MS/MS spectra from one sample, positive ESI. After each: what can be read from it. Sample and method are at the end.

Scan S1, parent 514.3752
Top [>60%]	419.3157 [C26H43O4+ (loss of C2H9NO3)]
Mid [5-25%]	95.0852 [C7H11+] 109.1020 [C8H13+] 123.1165 137.1315 303.3017 420.3176 479.3374 [C28H47O6+ (loss of H2O + NH3)]
Low [<5%]	81.0694 [C6H9+] 97.1007 111.1164 135.1183 151.1477 [C11H19+] 165.1654 [C12H21+] 363.2498 377.2662
Tentative composition C28H52NO7+. Confidence 0.78. It comes off at 9.8 min.

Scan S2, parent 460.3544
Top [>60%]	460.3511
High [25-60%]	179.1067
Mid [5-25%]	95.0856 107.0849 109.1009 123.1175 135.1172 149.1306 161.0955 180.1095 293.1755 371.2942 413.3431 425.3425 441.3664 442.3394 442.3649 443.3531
Ranked ion formulas (unconfirmed): C27H46N3O3+ 0.23; C25H51NO4P+ 0.21. By mass alone: 109.1009 C8H13+, 95.0856 C7H11+. It comes off at 10.0 min.

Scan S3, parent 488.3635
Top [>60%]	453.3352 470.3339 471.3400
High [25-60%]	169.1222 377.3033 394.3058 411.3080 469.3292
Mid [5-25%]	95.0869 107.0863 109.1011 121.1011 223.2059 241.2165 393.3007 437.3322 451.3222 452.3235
Losses from the precursor: NH3 to 471.3400. By mass alone: 109.1011 C8H13+, 107.0863 C8H11+, 95.0869 C7H11+. It comes off at 10.0 min.

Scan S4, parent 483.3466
Top [>60%]	483.3468 [C31H47O4+ precursor]
Mid [5-25%]	95.0851 [C7H11+] 219.2109 [C16H27+] 265.1427 [C15H21O4+] 421.3510 [C30H45O+ (loss of CH2O3)] 455.3522 [C30H47O3+ (loss of CO)] 465.3352 [C31H45O3+ (loss of H2O)]
Low [<5%]	109.1003 135.1156 149.1322 163.1495 205.1238 [C13H17O2+] 235.1333 [C14H19O3+] 437.3473 447.3363 466.3313 467.3213 467.3307
Tentative composition C31H47O4+. This scan alone may not settle the call. Confidence 0.80. It comes off at 9.9 min.

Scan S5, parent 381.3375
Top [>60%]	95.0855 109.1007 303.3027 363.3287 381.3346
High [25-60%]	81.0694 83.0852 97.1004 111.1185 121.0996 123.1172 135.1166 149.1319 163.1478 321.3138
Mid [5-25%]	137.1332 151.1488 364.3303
Losses from the precursor: H2O to 363.3287. By mass alone: 151.1488 C11H19+, 137.1332 C10H17+, 95.0855 C7H11+, 83.0852 C6H11+. It comes off at 9.9 min.

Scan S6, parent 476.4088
Top [>60%]	441.3719 [C30H49O2+ (loss of H2O + NH3)] 458.3713
High [25-60%]	191.1795 [C14H23+] 229.1955 [C17H25+] 247.2050 [C17H27O+] 369.3138 423.3613 [C30H47O+ (loss of 2 H2O + NH3)] 457.3665 459.3779
Mid [5-25%]	109.1022 [C8H13+] 119.0852 [C9H11+] 121.1024 127.1120 [C8H15O+] 135.1163 163.1464 207.1729 440.3599 442.3767
Ion C30H54NO3+, likely [M+NH4]+ of C30H50O3; structure open. Confidence 0.90. It comes off at 9.9 min.

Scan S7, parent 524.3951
Top [>60%]	293.2474 [C19H33O2+]
High [25-60%]	247.2415 [C18H31+] 279.2312 [C18H31O2+] 524.3927 [C30H54NO6+ precursor]
Mid [5-25%]	151.1104 163.1485 177.1631 221.2278 [C16H29+] 233.2271 [C17H29+] 248.2442 251.2373 [C17H31O+] 265.2534 [C18H33O+] 294.2502
Low [<5%]	109.1013 121.1036 197.1176 [C11H17O3+] 207.2102 311.2552
Tentative composition C30H54NO6+. This scan alone may not settle the call. Confidence 0.78. It comes off at 10.0 min.

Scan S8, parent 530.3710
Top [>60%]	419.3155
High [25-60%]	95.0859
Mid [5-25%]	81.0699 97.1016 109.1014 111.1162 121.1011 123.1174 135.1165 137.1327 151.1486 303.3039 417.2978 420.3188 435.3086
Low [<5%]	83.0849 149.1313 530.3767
By mass alone: 151.1486 C11H19+, 137.1327 C10H17+, 111.1162 C8H15+, 109.1014 C8H13+, 97.1016 C7H13+, 95.0859 C7H11+, 81.0699 C6H9+. It comes off at 10.0 min.

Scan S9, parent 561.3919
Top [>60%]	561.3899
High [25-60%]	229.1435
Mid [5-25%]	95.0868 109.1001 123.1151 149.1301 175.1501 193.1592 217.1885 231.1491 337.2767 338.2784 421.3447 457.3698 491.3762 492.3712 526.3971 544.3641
Losses from the precursor: NH3 to 544.3641. By mass alone: 95.0868 C7H11+. It comes off at 9.8 min.

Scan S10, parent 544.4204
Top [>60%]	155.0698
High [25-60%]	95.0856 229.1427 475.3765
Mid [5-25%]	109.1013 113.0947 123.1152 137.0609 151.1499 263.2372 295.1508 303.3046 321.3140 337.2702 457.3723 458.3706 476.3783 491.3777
By mass alone: 109.1013 C8H13+, 95.0856 C7H11+. It comes off at 9.9 min.

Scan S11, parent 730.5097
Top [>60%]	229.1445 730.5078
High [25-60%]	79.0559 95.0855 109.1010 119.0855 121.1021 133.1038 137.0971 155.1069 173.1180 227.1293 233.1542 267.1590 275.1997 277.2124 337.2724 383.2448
By mass alone: 137.0971 C9H13O+, 119.0855 C9H11+, 109.1010 C8H13+, 95.0855 C7H11+. It comes off at 9.9 min.

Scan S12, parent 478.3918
Top [>60%]	155.0705 [C8H11O3+] 461.3632 [C29H49O4+ (loss of NH3)]
High [25-60%]	137.0591 443.3870
Mid [5-25%]	109.0643 [C7H9O+] 109.1021 [C8H13+] 233.1895 [C16H25O+] 245.1887 307.3000 [C21H39O+] 419.3155 [C26H43O4+ (loss of C3H9N)] 425.3441 [C29H45O2+ (loss of 2 H2O + NH3)] 425.3760 429.3377 [C28H45O3+ (loss of CH7NO)] 431.3517 [C28H47O3+ (loss of CH5NO)] 442.3734 460.3772 462.3670 478.3876 [C29H52NO4+ precursor]
Ion C29H52NO4+, likely [M+NH4]+ of C29H48O4; structure open. Confidence 0.83. It comes off at 9.8 min.

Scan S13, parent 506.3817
Top [>60%]	471.3463 [C30H47O4+ (loss of H2O + NH3)] 489.3562 [C30H49O5+ (loss of NH3)]
High [25-60%]	361.3090 453.3361 [C30H45O3+ (loss of 2 H2O + NH3)] 454.3762
Mid [5-25%]	95.0860 [C7H11+] 119.0859 [C9H11+] 121.0996 133.1012 167.1079 [C10H15O2+] 197.1174 [C11H17O3+] 275.2347 293.2453 321.2423 [C20H33O3+] 454.3401 455.3560 472.3492 490.3614
Tentative composition C30H52NO5+. Confidence 0.75. It comes off at 9.8 min.

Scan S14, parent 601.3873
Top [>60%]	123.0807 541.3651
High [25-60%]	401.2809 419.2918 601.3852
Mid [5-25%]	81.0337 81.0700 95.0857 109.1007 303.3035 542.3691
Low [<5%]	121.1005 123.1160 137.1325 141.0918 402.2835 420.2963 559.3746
Losses from the precursor: C2H4O2 to 541.3651. By mass alone: 95.0857 C7H11+, 81.0700 C6H9+. It comes off at 9.8 min.

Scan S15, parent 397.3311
Top [>60%]	337.3100 [C22H41O2+ (loss of C2H4O2)]
Mid [5-25%]	95.0859 [C7H11+] 113.0962 [C7H13O+] 319.2989 [C22H39O+ (loss of C2H6O3)] 338.3130
Low [<5%]	83.0855 109.1004 135.1173 139.1118 [C9H15O+] 149.1330 223.2044 379.3049
Ion C24H45O4+, likely [M+H]+ of C24H44O4; structure open. Confidence 0.82. It comes off at 9.8 min.

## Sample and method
Source given for the study: eudicotyledons
MS platform: Maxis II q-TOF
Preparation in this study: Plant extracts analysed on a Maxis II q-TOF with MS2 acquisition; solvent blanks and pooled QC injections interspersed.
Dataset: Various plant parts
